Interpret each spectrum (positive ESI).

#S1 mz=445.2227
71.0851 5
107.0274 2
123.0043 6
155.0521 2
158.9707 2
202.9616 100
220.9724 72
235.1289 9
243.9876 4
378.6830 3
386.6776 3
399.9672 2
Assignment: Likely Docusate, CCCCC(CC)COC(=O)CC(C(=O)OCC(CC)CCCC)S(=O)(=O)O (C20H38O7S, [M+Na]+). tR 20.2 min.
Candidates for C20H38O7S [M+Na]+, with the chance of each: Docusate, CCCCC(CC)COC(=O)CC(C(=O)OCC(CC)CCCC)S(=O)(=O)O: 0.71 | something else: 0.29
Annotated peaks: 71.0851 C5H11+ | 123.0043 C4H4NaO3+ | 202.9616 C4H4NaO6S+ | 220.9724 C4H6NaO7S+ | 235.1289 C12H20NaO3+

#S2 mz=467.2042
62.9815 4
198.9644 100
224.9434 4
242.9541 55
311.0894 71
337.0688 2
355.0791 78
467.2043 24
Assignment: Tentative formulas, best first: C19H35N2O9S+ 0.12. tR 20.4 min.

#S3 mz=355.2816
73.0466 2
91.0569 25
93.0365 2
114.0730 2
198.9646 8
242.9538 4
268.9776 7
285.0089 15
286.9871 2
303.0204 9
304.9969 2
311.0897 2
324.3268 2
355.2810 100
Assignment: Composition C19H40NaO4+; not identified further. Another ion of the same compound would help confirm this. tR 20.4 min.

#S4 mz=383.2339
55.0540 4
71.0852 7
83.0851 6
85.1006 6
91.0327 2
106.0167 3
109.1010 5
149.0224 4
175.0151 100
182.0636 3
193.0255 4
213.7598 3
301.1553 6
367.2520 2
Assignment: Tentative formulas, best first: C21H36O4P+ 0.40. Small ions: 85.1006 C6H13+, 83.0851 C6H11+, 71.0852 C5H11+. tR 20.6 min.

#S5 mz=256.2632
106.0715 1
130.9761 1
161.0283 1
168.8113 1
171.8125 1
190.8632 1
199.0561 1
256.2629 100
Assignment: Tentative composition C16H34NO+. tR 20.6 min.

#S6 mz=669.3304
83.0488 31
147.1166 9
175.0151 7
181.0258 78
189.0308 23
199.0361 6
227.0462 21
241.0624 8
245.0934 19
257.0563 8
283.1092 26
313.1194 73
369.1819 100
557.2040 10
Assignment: Tentative formulas, best first: C41H46N2NaO5+ 0.19. Small ions: 147.1166 C11H15+, 83.0488 C5H7O+. tR 20.8 min.

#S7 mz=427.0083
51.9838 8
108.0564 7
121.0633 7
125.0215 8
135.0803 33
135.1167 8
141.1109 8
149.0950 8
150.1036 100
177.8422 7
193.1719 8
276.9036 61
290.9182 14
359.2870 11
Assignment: Small ions: 135.1167 C10H15+, 135.0803 C9H11O+. tR 21.0 min.

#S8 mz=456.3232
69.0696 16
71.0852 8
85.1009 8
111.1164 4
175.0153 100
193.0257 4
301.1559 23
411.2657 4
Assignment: Small ions: 85.1009 C6H13+, 71.0852 C5H11+, 69.0696 C5H9+. tR 21.2 min.

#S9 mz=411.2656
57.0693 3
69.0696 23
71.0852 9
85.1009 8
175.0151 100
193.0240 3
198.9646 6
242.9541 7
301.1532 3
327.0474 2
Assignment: Tentative formulas, best first: C23H40O4P+ 0.40. Small ions: 85.1009 C6H13+, 71.0852 C5H11+, 69.0696 C5H9+. tR 21.2 min.

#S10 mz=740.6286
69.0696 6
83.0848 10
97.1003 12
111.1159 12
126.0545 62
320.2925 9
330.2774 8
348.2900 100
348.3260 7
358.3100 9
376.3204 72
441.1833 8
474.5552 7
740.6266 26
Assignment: Small ions: 126.0545 C6H8NO2+, 83.0848 C6H11+, 69.0696 C5H9+. tR 21.6 min.

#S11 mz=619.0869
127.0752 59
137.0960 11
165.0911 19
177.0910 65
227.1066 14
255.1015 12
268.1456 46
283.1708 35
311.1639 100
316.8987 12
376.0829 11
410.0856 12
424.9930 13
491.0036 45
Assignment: Small ions: 165.0911 C10H13O2+, 137.0960 C9H13O+, 127.0752 C7H11O2+. tR 21.6 min.

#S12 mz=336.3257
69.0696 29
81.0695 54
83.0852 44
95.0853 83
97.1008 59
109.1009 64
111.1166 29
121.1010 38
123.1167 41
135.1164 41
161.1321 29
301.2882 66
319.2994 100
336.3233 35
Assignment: A weak lead: FA 22:2 amide, C22H41NO, [M+H]+. tR 21.6 min.
Annotated peaks: 69.0696 C5H9+ | 81.0695 C6H9+ | 83.0852 C6H11+ | 95.0853 C7H11+ | 97.1008 C7H13+ | 109.1009 C8H13+ | 111.1166 C8H15+ | 121.1010 C9H13+ | 123.1167 C9H15+ | 135.1164 C10H15+ | 161.1321 C12H17+ loss of C10H25NO | 301.2882 C22H37+ loss of H2O + NH3 | 319.2994 C22H39O+ loss of NH3 | 336.3233 precursor

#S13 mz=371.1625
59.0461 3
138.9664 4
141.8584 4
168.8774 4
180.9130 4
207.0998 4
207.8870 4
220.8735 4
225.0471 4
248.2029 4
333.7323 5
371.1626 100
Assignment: Likely siloxane background ion. A better scan would help confirm this. tR 21.7 min.

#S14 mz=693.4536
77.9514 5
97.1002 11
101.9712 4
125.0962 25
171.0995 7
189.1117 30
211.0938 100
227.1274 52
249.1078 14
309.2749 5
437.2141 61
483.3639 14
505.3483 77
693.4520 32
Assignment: Tentative composition C37H66NaO10+. tR 21.8 min.
Annotated peaks: 97.1002 C7H13+ | 125.0962 C8H13O+ | 171.0995 C7H16NaO3+ | 189.1117 C9H17O4+ | 211.0938 C9H16NaO4+ | 227.1274 C12H19O4+ | 309.2749 C18H38NaO2+ | 437.2141 C21H34NaO8+ | 483.3639 C26H52NaO6+ | 505.3483 C28H50NaO6+ loss of C9H16O4 | 693.4520 precursor

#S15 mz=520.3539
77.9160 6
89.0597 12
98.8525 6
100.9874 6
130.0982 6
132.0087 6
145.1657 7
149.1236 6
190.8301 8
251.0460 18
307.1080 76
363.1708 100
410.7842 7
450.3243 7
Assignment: [M+NH4]+ of C30H47O4P; best candidate, uncertain: bis(2,4-ditert-butylphenyl) ethyl phosphate, CCOP(=O)(Oc1ccc(C(C)(C)C)cc1C(C)(C)C)Oc1ccc(C(C)(C)C)cc1C(C)(C)C. tR 21.9 min.
Candidates for C30H47O4P [M+NH4]+, with the chance of each: bis(2,4-ditert-butylphenyl) ethyl phosphate, CCOP(=O)(Oc1ccc(C(C)(C)C)cc1C(C)(C)C)Oc1ccc(C(C)(C)C)cc1C(C)(C)C: 0.69 | something else: 0.31
Annotated peaks: 251.0460 C12H12O4P+ | 307.1080 C16H20O4P+ | 363.1708 C20H28O4P+ loss of C10H23N

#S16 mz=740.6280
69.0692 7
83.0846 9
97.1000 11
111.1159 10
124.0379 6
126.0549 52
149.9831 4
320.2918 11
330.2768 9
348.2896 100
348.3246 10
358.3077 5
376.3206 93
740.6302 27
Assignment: Small ions: 126.0549 C6H8NO2+, 69.0692 C5H9+. tR 21.9 min.

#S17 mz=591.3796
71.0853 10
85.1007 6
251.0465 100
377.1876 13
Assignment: Small ions: 85.1007 C6H13+, 71.0853 C5H11+. tR 22.3 min.

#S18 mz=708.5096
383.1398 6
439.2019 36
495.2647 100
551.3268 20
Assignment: Tentative formulas, best first: C46H66N3O3+ 0.25. tR 22.8 min.

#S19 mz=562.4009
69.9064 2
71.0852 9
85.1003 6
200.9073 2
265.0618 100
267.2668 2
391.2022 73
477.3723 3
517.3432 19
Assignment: Tentative formulas, best first: C33H57NO4P+ 0.43. Losses from the precursor: C2H7N to 517.3432. Small ions: 71.0852 C5H11+. tR 23.0 min.

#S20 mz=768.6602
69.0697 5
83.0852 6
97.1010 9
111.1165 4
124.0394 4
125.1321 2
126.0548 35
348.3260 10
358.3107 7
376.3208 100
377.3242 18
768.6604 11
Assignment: Tentative composition C48H86N3O4+. tR 23.3 min.
Annotated peaks: 69.0697 C5H9+ | 83.0852 C6H11+ | 97.1010 C7H13+ | 111.1165 C8H15+ | 126.0548 C6H8NO2+ | 348.3260 C23H42NO+ | 358.3107 C24H40NO+ | 376.3208 C24H42NO2+ | 768.6604 precursor

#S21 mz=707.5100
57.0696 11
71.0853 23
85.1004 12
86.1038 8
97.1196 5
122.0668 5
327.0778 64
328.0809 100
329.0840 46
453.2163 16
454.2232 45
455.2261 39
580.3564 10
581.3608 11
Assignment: Small ions: 85.1004 C6H13+, 71.0853 C5H11+, 57.0696 C4H9+. tR 23.6 min.

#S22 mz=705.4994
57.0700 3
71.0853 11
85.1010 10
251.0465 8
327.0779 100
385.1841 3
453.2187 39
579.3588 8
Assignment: Tentative composition C45H70O4P+. tR 24.5 min.
Candidates for C45H69O4P [M+H]+, with the chance of each: tris(2-nonylphenyl) phosphate, CCCCCCCCCc1ccccc1OP(=O)(Oc1ccccc1CCCCCCCCC)Oc1ccccc1CCCCCCCCC: 0.09 | tris[2-(7-methyloctyl)phenyl] phosphate, CC(C)CCCCCCc1ccccc1OP(=O)(Oc1ccccc1CCCCCCC(C)C)Oc1ccccc1CCCCCCC(C)C: 0.07 | tris(4-nonylphenyl) phosphate, CCCCCCCCCc1ccc(OP(=O)(Oc2ccc(CCCCCCCCC)cc2)Oc2ccc(CCCCCCCCC)cc2)cc1: 0.07 | CCCCCCC(C)(C)c1ccc(OP(=O)(Oc2ccc(C(C)(C)CCCCCC)cc2)Oc2ccc(C(C)(C)CCCCCC)cc2)cc1 (in silico): 0.04 | something else: 0.73
Annotated peaks: 71.0853 C5H11+ | 85.1010 C6H13+ | 251.0465 C12H12O4P+ | 327.0779 C18H16O4P+ | 453.2187 C27H34O4P+ | 579.3588 C36H52O4P+ loss of C9H18

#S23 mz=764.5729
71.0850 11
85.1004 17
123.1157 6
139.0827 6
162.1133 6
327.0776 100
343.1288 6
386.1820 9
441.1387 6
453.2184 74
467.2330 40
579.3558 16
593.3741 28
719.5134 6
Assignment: Small ions: 85.1004 C6H13+, 71.0850 C5H11+. tR 24.7 min.

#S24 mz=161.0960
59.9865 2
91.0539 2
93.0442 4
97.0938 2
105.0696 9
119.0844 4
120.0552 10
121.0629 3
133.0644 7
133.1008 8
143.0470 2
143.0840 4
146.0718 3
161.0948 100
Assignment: Composition C11H13O+; not identified further. A better scan would help confirm this. tR 26.3 min.
Annotated peaks: 91.0539 C7H7+ loss of C4H6O | 105.0696 C8H9+ loss of C3H4O | 119.0844 C9H11+ loss of C2H2O | 133.0644 C9H9O+ loss of C2H4 | 133.1008 C10H13+ loss of CO | 146.0718 C10H10O+• | 161.0948 precursor

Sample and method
Source given for the study: environmental samples
Mass spectrometer: Q Exactive
Preparation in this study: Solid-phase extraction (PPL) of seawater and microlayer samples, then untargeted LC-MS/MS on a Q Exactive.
Extract: solid-phase extraction (PPL)
Setting: seaspray mesocosm
Material: sea surface microlayer
Project: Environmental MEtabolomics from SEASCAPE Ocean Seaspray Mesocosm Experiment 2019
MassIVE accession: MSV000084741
